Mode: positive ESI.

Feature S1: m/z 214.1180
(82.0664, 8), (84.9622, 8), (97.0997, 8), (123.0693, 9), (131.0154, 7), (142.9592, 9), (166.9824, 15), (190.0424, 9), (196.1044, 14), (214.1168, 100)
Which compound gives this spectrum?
Tentative composition C9H16N3O3+. A better scan would help confirm this. Eluted at 0.6 min.

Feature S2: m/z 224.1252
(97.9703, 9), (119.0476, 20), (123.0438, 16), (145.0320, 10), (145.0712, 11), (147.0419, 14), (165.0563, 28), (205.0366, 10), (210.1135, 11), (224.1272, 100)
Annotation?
No annotation. Eluted at 0.7 min.

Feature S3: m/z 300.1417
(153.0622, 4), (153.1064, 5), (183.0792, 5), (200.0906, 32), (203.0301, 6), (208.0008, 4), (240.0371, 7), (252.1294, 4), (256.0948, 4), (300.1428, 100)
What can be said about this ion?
Composition C12H23NNaO6+; not identified further. Another ion of the same compound would help confirm this. Eluted at 0.7 min.

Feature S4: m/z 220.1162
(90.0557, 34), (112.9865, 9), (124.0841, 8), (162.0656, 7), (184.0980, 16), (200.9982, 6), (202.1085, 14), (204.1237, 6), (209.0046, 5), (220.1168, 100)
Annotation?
Tentative composition C9H18NO5+. A better scan would help confirm this. Eluted at 1.4 min.

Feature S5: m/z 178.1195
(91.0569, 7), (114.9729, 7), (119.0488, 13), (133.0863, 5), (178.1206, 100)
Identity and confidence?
Tentative composition C9H17NNaO+. A better scan would help confirm this. Eluted at 1.9 min.

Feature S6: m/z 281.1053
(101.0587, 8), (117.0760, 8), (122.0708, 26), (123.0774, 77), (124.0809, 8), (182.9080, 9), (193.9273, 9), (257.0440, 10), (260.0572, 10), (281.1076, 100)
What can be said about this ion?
Tentative composition C12H17N4O2S+. A better scan would help confirm this. Eluted at 2.0 min.

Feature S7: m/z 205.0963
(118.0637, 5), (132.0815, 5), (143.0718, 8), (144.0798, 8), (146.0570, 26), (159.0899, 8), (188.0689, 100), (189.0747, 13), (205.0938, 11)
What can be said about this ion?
Composition C11H13N2O2+; not identified further. A better scan would help confirm this. Eluted at 2.1 min.

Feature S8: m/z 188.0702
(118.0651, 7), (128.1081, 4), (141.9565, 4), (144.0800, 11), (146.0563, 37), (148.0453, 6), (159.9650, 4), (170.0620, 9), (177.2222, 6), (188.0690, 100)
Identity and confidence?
Composition C11H10NO2+; not identified further. Eluted at 2.1 min.

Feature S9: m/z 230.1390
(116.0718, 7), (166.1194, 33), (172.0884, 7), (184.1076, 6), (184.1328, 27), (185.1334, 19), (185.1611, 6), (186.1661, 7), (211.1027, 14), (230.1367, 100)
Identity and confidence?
Tentative composition C11H20NO4+. Eluted at 2.1 min.

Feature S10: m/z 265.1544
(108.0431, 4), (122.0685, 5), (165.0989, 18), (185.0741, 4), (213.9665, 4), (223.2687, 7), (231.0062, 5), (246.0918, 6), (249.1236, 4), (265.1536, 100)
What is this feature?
Composition C14H21N2O3+; not identified further. A better scan would help confirm this. Eluted at 2.1 min.

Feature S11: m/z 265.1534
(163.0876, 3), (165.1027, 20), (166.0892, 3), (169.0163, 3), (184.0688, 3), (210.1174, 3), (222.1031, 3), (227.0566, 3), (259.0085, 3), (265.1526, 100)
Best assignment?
Tentative composition C14H21N2O3+. A better scan would help confirm this. Eluted at 2.1 min.

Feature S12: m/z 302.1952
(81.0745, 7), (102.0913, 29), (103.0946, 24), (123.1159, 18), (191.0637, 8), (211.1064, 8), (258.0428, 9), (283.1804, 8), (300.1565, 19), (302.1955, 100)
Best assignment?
Tentative composition C15H28NO5+. A better scan would help confirm this. Eluted at 2.1 min.

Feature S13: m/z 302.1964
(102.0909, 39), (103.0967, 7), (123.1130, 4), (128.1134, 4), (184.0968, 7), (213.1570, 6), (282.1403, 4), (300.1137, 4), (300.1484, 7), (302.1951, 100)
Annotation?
Tentative composition C15H28NO5+. Eluted at 2.1 min.
Assigned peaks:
- 102.0909 C5H12NO+
- 184.0968 C9H14NO3+
- 302.1951 C15H28NO5+ (precursor)

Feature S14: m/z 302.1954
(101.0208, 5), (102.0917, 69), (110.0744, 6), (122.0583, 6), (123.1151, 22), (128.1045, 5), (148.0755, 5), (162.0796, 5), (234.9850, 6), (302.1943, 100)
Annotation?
Likely formula C15H27NO5 ([M+H]+, ion C15H28NO5+). Eluted at 2.1 min.
Assigned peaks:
- 102.0917 C5H12NO+
- 148.0755 C9H10NO+
- 302.1943 C15H28NO5+ (precursor)
Structure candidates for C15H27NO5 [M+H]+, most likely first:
- 0.14 CCON1C(C)(C)CC(OC(=O)CCC(=O)O)CC1(C)C
- 0.10 CC1(C)CC(OC(=O)CCC(=O)O)CC(C)(C)N1CCO
- 0.76 not listed

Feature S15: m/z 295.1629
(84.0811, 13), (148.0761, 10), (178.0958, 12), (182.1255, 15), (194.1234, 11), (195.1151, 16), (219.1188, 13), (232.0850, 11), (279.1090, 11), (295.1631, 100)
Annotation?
Tentative composition C15H23N2O4+. A better scan would help confirm this. Eluted at 2.2 min.

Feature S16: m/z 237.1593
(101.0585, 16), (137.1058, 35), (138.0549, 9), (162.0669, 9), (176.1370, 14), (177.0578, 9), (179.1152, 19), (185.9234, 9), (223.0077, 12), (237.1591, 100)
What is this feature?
Tentative composition C13H21N2O2+. Eluted at 2.2 min.

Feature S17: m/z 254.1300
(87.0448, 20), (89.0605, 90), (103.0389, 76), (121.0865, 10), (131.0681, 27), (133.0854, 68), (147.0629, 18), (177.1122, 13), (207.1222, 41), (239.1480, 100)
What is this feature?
No annotation. Eluted at 2.2 min.

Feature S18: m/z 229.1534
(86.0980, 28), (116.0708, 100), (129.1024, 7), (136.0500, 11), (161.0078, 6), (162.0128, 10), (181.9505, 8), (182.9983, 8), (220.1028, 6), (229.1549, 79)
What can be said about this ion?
Likely formula C11H20N2O3 ([M+H]+, ion C11H21N2O3+). Class: Carboxylic acids and derivatives. A better scan would help confirm this. Eluted at 2.2 min.
Assigned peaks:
- 116.0708 C5H10NO2+
- 129.1024 C6H13N2O+
- 229.1549 C11H21N2O3+ (precursor)
Structure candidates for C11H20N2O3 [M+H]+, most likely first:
- 0.26 H-Ile-Pro-OH, CCC(C)C(N)C(=O)N1CCCC1C(=O)O
- 0.15 Leucylproline, CC(C)CC(N)C(=O)N1CCCC1C(=O)O
- 0.59 not listed

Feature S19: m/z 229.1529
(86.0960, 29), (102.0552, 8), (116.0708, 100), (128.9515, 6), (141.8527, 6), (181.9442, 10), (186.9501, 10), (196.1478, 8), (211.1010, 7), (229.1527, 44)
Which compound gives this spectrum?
Likely formula C11H20N2O3 ([M+H]+, ion C11H21N2O3+). Class: Carboxylic acids and derivatives. A better scan would help confirm this. Eluted at 2.3 min.
Assigned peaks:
- 86.0960 C5H12N+
- 102.0552 C4H8NO2+
- 116.0708 C5H10NO2+
- 229.1527 C11H21N2O3+ (precursor)

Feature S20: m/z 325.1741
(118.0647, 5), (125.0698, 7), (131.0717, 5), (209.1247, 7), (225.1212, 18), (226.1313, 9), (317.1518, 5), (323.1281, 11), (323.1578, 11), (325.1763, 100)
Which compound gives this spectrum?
Tentative composition C16H25N2O5+. A better scan would help confirm this. Eluted at 2.3 min.

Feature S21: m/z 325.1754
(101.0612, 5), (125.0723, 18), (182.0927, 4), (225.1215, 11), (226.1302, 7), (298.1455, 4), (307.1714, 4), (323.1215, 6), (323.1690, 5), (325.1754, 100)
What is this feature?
Tentative composition C16H25N2O5+. A better scan would help confirm this. Eluted at 2.3 min.

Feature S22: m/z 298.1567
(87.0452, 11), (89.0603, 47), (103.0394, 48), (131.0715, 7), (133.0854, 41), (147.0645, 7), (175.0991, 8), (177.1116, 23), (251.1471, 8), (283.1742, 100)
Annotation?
Small ions: 89.0603 C4H9O2+. Eluted at 2.4 min.

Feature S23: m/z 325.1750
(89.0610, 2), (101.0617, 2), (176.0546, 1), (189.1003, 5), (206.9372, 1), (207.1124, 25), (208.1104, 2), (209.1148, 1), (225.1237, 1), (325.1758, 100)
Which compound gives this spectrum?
Formula candidates: C16H25N2O5+, score 0.24. Eluted at 2.4 min.

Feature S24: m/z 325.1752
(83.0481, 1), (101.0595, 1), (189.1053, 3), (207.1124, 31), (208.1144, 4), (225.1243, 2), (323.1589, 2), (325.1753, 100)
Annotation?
Formula candidates: C16H25N2O5+, score 0.29. Eluted at 2.4 min.

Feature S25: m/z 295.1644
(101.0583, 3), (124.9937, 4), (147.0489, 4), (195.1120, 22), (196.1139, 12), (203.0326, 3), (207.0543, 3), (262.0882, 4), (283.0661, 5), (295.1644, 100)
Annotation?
Tentative composition C15H23N2O4+. A better scan would help confirm this. Eluted at 2.4 min.

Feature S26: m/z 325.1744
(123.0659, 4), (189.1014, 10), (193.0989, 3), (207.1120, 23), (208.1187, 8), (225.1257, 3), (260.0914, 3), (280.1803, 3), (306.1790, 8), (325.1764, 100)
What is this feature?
Not annotated. Eluted at 2.4 min.

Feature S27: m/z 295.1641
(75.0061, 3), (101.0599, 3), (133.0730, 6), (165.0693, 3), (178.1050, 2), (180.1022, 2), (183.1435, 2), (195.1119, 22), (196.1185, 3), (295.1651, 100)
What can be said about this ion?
Tentative composition C15H23N2O4+. A better scan would help confirm this. Eluted at 2.5 min.
Assigned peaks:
- 101.0599 C5H9O2+
- 165.0693 C13H9+
- 180.1022 C10H14NO2+
- 195.1119 C10H15N2O2+
- 295.1651 C15H23N2O4+ (precursor)

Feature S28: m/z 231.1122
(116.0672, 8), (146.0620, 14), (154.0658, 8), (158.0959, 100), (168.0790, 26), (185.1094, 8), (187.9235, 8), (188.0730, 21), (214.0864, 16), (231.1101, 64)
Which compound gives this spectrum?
Formula candidates: C13H15N2O2+, score 0.97. Top candidate: [M+H]+ of C13H14N2O2. If C13H15N2O2+: fragment formulas: 214.0864 C13H12NO2+, 158.0959 C11H12N+, 154.0658 C11H8N+. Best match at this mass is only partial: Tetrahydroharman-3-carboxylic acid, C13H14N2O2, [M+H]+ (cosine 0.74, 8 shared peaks). Eluted at 2.5 min.

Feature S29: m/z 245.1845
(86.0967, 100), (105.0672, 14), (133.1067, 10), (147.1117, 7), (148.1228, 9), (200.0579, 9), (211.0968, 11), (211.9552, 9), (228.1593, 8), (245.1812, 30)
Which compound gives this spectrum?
Tentatively Leucylleucine, CC(C)CC(N)C(=O)NC(CC(C)C)C(=O)O or a related isomer (C12H24N2O3, [M+H]+). Class: Carboxylic acids and derivatives. A better scan would help confirm this. Eluted at 2.5 min.
Assigned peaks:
- 86.0967 C5H12N+
- 147.1117 C6H15N2O2+ loss of C6H10O
- 228.1593 C12H22NO3+ loss of NH3
Structure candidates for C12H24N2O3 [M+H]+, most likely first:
- 0.42 Leucylleucine, CC(C)CC(N)C(=O)NC(CC(C)C)C(=O)O
- 0.04 H-Leu-Ile-OH, CCC(C)C(NC(=O)C(N)CC(C)C)C(=O)O
- 0.03 H-Ile-Leu-OH, CCC(C)C(N)C(=O)NC(CC(C)C)C(=O)O
- 0.03 Isoleucylisoleucine, CCC(C)C(N)C(=O)NC(C(=O)O)C(C)CC
- 0.48 not listed

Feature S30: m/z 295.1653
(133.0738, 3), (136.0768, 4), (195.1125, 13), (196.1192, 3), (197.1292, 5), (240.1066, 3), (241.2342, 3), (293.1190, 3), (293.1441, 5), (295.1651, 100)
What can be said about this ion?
Tentative composition C15H23N2O4+. A better scan would help confirm this. Eluted at 2.5 min.

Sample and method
Source: Homo sapiens
MS platform: maXis
Study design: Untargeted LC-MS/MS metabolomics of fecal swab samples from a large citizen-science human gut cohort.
Clinical group: healthy
Material: feces
Extract: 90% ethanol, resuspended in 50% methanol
Title: AmericanGut3K dataset
